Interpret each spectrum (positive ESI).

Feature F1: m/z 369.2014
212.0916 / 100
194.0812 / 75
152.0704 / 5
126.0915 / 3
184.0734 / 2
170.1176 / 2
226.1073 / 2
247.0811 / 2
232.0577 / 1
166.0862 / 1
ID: Tentative formulas, best first: C18H29N2O6+, score 0.80. Top candidate: [M+H]+ of C18H28N2O6. Under C18H29N2O6+: main product ions: 212.0916 C10H14NO4+, 194.0812 C10H12NO3+, 152.0704 C8H10NO2+. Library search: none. Observed at 11.4 min.

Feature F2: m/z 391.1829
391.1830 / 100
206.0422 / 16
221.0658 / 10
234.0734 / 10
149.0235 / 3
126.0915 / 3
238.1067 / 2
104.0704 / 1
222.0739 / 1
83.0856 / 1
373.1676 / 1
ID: Low-mass fragments fit 126.0915 C7H12NO+, 104.0704 C4H10NO2+. No formula scored well. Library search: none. Observed at 11.4 min.

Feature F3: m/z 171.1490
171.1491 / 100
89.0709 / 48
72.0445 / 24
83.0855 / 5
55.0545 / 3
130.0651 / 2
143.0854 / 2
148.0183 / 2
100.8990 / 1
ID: Likely formula C9H18N2O ([M+H]+, ion C9H19N2O+). Observed at 11.4 min.
Peaks: 55.0545 C4H7+ loss of C5H12N2O; 72.0445 C3H6NO+ loss of C6H13N; 83.0855 C6H11+ loss of C3H8N2O; 89.0709 C3H9N2O+ loss of C6H10; 171.1491 precursor
Structure candidates for C9H18N2O [M+H]+, most likely first: 0.28 3-Cyclohexyl-1,1-dimethylurea, CN(C)C(=O)NC1CCCCC1; 0.72 other

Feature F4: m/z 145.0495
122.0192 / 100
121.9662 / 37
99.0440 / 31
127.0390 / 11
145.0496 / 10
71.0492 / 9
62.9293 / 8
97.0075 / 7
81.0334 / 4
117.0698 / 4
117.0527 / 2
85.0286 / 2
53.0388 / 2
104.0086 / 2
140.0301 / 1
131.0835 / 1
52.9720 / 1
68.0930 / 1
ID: The ion is C6H9O4+. Much of the strong signal is not assigned to this ion. Observed at 11.4 min.

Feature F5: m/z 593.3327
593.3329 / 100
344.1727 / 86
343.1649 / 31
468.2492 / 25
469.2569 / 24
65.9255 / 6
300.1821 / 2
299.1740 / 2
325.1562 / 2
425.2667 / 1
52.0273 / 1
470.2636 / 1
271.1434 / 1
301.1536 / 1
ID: Likely formula C33H44N4O6 ([M+H]+, ion C33H45N4O6+). Observed at 11.5 min.
Peaks: 343.1649 C19H23N2O4+; 344.1727 C19H24N2O4+•; 468.2492 C26H34N3O5+ loss of C7H11NO; 593.3329 precursor
Structure candidates for C33H44N4O6 [M+H]+, most likely first: 0.16 CCC1=C(C)C(Cc2[nH]c(C=C3N=C(CC4NC(=O)C(C)C4CC)C(C)=C3CCC(=O)O)c(CCC(=O)O)c2C)NC1=O (in silico); 0.84 other

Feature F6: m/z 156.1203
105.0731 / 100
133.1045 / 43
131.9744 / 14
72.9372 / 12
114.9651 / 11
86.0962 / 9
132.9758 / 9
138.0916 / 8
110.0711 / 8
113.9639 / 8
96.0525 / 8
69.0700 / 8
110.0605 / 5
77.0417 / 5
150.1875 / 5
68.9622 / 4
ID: No formula scored well. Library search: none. Observed at 11.5 min.

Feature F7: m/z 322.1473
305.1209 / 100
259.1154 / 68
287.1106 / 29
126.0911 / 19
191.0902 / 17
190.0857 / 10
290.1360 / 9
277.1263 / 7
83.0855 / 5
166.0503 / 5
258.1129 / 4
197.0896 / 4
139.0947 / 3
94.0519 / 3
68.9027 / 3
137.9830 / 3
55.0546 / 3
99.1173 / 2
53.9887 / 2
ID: Neutral losses: NH3 to 305.1209, H2O + NH3 to 287.1106. Tentative formulas, best first: C17H24NO3S+, score 0.64. Top candidate: [M+H]+ of C17H23NO3S. Under C17H24NO3S+: fragment formulas: 305.1209 C17H21O3S+, 287.1106 C17H19O2S+, 277.1263 C16H21O2S+, 259.1154 C16H19OS+, 258.1129 C15H16NO3+, 190.0857 C11H12NO2+, 166.0503 C8H8NO3+, 126.0911 C7H12NO+, 83.0855 C6H11+. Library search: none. Observed at 11.5 min.

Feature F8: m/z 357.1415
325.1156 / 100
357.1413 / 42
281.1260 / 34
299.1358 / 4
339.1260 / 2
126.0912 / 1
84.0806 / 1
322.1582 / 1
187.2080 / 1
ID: Likely formula C17H22N2O5 ([M+Na]+, ion C17H22N2NaO5+). Observed at 11.5 min.
Peaks: 281.1260 C15H18N2NaO2+ loss of C2H4O3; 299.1358 C15H20N2NaO3+ loss of C2H2O2; 325.1156 C16H18N2NaO4+ loss of CH4O; 357.1413 precursor

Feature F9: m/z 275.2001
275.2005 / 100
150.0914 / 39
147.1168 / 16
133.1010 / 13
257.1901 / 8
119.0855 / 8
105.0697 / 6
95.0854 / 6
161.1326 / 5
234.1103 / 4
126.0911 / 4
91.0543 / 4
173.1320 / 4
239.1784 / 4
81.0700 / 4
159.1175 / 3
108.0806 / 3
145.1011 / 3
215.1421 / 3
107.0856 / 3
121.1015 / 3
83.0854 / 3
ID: Ion formula probably C18H27O2+. Observed at 11.5 min.
Peaks: 81.0700 C6H9+ loss of C12H18O2; 83.0854 C6H11+ loss of C12H16O2; 91.0543 C7H7+ loss of C11H20O2; 95.0854 C7H11+ loss of C11H16O2; 105.0697 C8H9+ loss of C10H18O2; 107.0856 C8H11+ loss of C10H16O2; 119.0855 C9H11+ loss of C9H16O2; 121.1015 C9H13+ loss of C9H14O2; 133.1010 C10H13+ loss of C8H14O2; 145.1011 C11H13+ loss of C7H14O2; 147.1168 C11H15+ loss of C7H12O2; 159.1175 C12H15+ loss of C6H12O2; 161.1326 C12H17+ loss of C6H10O2; 173.1320 C13H17+ loss of C5H10O2; 215.1421 C15H19O+ loss of C3H8O; 239.1784 C18H23+ loss of 2 H2O; 257.1901 C18H25O+ loss of H2O; 275.2005 precursor

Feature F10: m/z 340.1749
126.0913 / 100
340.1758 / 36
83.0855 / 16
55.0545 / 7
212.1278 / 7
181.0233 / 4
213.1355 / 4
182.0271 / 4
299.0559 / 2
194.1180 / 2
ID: Tentative formulas, best first: C17H26NO6+, score 0.81. Under C17H26NO6+: assigned ions: 212.1278 C11H18NO3+, 83.0855 C6H11+, 55.0545 C4H7+. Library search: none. Observed at 11.5 min.

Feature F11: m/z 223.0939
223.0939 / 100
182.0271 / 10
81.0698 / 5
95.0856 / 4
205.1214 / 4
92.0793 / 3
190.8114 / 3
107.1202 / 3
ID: Ion formula probably C10H16NaO4+. This scan alone may not settle the call. Observed at 11.5 min.

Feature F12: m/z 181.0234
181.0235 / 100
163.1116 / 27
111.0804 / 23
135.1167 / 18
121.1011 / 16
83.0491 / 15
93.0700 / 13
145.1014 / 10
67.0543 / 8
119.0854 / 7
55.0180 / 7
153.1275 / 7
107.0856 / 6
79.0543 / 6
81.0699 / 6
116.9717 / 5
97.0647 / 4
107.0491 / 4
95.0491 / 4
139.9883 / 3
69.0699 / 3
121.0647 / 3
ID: Low-mass fragments fit 55.0180 C3H3O+. No formula scored well. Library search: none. Observed at 11.5 min.

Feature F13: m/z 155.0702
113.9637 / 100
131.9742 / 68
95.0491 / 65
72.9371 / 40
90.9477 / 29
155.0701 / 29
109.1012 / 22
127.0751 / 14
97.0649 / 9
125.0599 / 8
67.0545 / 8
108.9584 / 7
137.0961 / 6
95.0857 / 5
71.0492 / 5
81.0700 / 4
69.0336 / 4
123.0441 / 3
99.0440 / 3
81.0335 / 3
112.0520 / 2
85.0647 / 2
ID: The ion is C8H11O3+. Much of the strong signal is not assigned to this ion. Observed at 11.6 min.

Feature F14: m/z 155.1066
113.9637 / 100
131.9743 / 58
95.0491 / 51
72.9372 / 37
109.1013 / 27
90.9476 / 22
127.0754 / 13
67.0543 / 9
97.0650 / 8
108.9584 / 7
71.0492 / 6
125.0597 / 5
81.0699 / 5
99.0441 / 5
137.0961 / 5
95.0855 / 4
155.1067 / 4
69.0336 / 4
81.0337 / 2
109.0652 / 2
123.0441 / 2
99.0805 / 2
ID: Likely formula C9H14O2 ([M+H]+, ion C9H15O2+). Much of the strong signal is not assigned to this ion. Observed at 11.6 min.

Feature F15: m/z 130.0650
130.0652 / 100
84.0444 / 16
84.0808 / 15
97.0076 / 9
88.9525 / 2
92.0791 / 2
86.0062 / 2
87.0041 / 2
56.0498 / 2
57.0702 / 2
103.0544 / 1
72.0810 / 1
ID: Ion formula probably C9H8N+. May be an in-source fragment. Observed at 11.6 min.

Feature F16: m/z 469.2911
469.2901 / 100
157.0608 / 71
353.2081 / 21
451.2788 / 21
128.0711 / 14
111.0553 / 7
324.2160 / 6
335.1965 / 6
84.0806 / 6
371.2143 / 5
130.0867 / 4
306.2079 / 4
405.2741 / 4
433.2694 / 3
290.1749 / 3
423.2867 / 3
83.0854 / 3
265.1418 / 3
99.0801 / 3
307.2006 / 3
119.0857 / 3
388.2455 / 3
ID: Low-mass fragments fit 157.0608 C6H9N2O3+, 130.0867 C6H12NO2+, 128.0711 C6H10NO2+, 111.0553 C5H7N2O+, 84.0806 C5H10N+. No formula scored well. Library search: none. Observed at 11.6 min.

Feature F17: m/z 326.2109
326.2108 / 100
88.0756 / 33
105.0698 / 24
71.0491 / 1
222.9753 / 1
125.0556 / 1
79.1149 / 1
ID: Likely formula C21H27NO2 ([M+H]+, ion C21H28NO2+). Observed at 11.6 min.
Peaks: 88.0756 C4H10NO+; 105.0698 C8H9+; 326.2108 precursor
Structure candidates for C21H27NO2 [M+H]+, most likely first: 0.11 c1ccc(OCc2ccc(CCCCN3CCOCC3)cc2)cc1; 0.08 4-[3-[4-(2-phenylethoxy)phenyl]propyl]morpholine, c1ccc(CCOc2ccc(CCCN3CCOCC3)cc2)cc1; 0.07 4-[3-[4-[(4-methylphenyl)methoxy]phenyl]propyl]morpholine, Cc1ccc(COc2ccc(CCCN3CCOCC3)cc2)cc1; 0.05 4-[2-methyl-3-[4-(phenoxymethyl)phenyl]propyl]morpholine, CC(Cc1ccc(COc2ccccc2)cc1)CN1CCOCC1; 0.05 4-[3-[3-(2-phenylethoxy)phenyl]propyl]morpholine, c1ccc(CCOc2cccc(CCCN3CCOCC3)c2)cc1; 0.64 other

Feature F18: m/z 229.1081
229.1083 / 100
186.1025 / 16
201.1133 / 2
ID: Likely formula C12H12N4O ([M+H]+, ion C12H13N4O+). Observed at 11.6 min.
Peaks: 186.1025 C11H12N3+ loss of HNCO; 201.1133 C11H13N4+ loss of CO; 229.1083 precursor
Structure candidates for C12H12N4O [M+H]+, most likely first: 0.39 CC1(C)CC2(C)OC(=N)C1(C#N)C2(C#N)C#N; 0.61 other

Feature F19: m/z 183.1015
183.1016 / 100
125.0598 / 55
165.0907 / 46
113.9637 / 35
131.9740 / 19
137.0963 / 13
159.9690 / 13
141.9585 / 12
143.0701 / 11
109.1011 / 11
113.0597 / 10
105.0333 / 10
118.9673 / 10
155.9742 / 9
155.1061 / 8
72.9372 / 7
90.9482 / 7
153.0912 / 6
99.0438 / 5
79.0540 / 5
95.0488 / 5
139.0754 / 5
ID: Likely formula C10H14O3 ([M+H]+, ion C10H15O3+). Observed at 11.6 min.
Peaks: 79.0540 C6H7+ loss of C4H8O3; 95.0488 C6H7O+ loss of C4H8O2; 99.0438 C5H7O2+ loss of C5H8O; 105.0333 C7H5O+ loss of C3H10O2; 109.1011 C8H13+ loss of C2H2O3; 113.0597 C6H9O2+ loss of C4H6O; 125.0598 C7H9O2+ loss of C3H6O; 137.0963 C9H13O+ loss of CH2O2; 139.0754 C8H11O2+ loss of C2H4O; 143.0701 C7H11O3+ loss of C3H4; 153.0912 C9H13O2+ loss of CH2O; 155.1061 C9H15O2+ loss of CO; 165.0907 C10H13O2+ loss of H2O; 183.1016 precursor

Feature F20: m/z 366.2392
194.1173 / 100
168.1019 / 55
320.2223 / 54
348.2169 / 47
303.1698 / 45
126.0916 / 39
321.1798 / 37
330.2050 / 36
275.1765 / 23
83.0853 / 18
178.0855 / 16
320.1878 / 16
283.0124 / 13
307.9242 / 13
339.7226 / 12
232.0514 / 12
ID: Neutral losses: C3H9NO2 to 275.1765. Low-mass fragments fit 126.0916 C7H12NO+, 83.0853 C6H11+. Tentative formulas, best first: C19H32N3O4+, score 0.15. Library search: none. Observed at 11.6 min.

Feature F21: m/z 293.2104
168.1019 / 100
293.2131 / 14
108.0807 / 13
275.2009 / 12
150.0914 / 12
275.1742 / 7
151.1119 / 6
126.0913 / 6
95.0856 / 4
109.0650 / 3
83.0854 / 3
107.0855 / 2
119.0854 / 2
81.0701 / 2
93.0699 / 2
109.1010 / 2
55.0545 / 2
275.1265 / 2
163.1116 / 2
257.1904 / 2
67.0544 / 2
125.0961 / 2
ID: The ion is C18H29O3+. Much of the strong signal is not assigned to this ion. Observed at 11.6 min.

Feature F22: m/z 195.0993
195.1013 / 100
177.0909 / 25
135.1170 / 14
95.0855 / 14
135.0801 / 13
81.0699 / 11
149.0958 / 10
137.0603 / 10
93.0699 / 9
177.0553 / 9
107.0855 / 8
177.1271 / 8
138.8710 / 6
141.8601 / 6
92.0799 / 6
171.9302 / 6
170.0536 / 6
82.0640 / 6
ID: Low-mass fragments fit 149.0958 C10H13O+, 137.0603 C8H9O2+, 135.0801 C9H11O+, 95.0855 C7H11+, 81.0699 C6H9+. No formula scored well. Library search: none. Observed at 11.6 min.

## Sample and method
Organism or sample type: Homo sapiens
Sample metadata: material: stool; extract: wet; method: LC-MS/MS positive, data-dependent MS2 setting IE0; treatment: vegan diet
Dataset: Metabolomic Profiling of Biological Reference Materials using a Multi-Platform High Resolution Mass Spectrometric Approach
